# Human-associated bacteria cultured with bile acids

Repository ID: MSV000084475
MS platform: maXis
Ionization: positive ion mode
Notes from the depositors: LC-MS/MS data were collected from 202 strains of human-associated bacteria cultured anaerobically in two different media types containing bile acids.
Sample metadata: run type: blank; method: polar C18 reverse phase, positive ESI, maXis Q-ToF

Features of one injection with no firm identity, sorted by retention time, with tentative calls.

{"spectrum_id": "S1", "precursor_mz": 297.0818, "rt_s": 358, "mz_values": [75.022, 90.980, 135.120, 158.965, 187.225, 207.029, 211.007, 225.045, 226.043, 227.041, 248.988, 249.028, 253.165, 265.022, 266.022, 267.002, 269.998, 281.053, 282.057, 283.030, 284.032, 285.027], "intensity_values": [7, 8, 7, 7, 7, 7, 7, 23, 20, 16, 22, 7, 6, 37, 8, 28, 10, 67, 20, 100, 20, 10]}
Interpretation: Reads as siloxane background ion. A better scan would help confirm this. (p = 0.93)

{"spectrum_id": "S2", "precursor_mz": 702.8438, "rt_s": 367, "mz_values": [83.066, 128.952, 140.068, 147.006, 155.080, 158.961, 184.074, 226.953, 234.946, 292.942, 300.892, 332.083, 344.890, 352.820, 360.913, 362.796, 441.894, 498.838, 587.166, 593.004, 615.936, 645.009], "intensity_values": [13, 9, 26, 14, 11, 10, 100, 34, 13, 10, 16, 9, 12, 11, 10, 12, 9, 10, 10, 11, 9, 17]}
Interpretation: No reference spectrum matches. Tentative formulas, best first: C14H15BrCl2KN2O19+ (score 0.57, explains 64%). Top candidate: [M+K]+ of C14H15BrCl2N2O19. If C14H15BrCl2KN2O19+: peaks explained: 226.953 C7H6Cl2KN2+, 147.006 C3H8KO4+.

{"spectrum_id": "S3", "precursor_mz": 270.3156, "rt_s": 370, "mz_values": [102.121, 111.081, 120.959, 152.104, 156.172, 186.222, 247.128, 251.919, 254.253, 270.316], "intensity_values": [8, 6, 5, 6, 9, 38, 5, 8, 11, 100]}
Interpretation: The ion is C18H40N+.

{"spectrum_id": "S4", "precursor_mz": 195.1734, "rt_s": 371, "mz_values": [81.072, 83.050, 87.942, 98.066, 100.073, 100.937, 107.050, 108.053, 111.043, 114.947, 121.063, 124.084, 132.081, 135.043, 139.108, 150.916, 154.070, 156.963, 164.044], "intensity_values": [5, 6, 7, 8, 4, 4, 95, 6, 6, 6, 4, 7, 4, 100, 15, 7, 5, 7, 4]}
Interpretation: Best ion formula, uncertain: C13H23O+. A better scan would help confirm this. Some main peaks are unassigned, so the spectrum may be mixed.

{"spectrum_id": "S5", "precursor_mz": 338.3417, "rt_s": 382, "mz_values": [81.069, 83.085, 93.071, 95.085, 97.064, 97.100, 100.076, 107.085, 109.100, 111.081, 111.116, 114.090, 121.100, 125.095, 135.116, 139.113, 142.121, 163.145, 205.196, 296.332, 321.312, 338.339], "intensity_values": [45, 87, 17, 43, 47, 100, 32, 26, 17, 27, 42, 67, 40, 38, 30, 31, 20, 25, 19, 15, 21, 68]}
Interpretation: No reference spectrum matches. Formula: undetermined. Mass differences fit C2H2O to 296.332. Small ions: 135.116 C10H15+, 111.116 C8H15+, 111.081 C7H11O+, 109.100 C8H13+, 107.085 C8H11+, 95.085 C7H11+, 93.071 C7H9+, 83.085 C6H11+, 81.069 C6H9+.

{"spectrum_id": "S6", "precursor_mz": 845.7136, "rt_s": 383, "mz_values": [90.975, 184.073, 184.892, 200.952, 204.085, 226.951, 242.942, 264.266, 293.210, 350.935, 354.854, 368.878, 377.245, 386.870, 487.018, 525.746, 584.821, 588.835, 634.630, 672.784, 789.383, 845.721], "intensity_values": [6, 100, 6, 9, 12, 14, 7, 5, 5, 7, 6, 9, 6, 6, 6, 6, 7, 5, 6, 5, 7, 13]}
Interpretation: Best ion formula, uncertain: C48H98N2O7P+. A better scan would help confirm this. (p = 0.74).
Peak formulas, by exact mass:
- 634.630 C45H80N+
- 293.210 C18H29O3+
- 184.073 C5H15NO4P+

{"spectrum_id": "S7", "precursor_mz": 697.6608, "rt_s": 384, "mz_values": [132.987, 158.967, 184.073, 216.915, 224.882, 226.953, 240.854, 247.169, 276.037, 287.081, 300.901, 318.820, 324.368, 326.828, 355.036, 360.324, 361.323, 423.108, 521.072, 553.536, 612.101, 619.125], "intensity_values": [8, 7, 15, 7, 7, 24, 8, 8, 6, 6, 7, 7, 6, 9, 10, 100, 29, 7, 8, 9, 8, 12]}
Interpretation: The ion is C44H86N2NaO2+. A better scan would help confirm this. (p = 0.93).
Peak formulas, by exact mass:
- 361.323 C23H41N2O+
- 360.324 C22H43NNaO+
- 247.169 C16H23O2+

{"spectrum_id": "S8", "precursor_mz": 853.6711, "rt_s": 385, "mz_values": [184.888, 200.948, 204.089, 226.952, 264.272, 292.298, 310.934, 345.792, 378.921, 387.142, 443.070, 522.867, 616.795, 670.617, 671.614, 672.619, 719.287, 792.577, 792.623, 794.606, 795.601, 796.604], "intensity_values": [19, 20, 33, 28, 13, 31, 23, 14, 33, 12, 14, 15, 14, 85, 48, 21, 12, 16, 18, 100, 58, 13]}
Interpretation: Tentatively the lipid SM 42:1;O3 (C47H95N2O7P, [M+Na]+). A better scan would help confirm this. (p = 0.67).
Peak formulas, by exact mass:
- 795.601 C43H85N2NaO7P+ (loss of C4H10)
- 794.606 C44H86NNaO7P+ (loss of C3H9N)
- 792.623 C45H88NNaO6P+ (loss of C2H7NO)
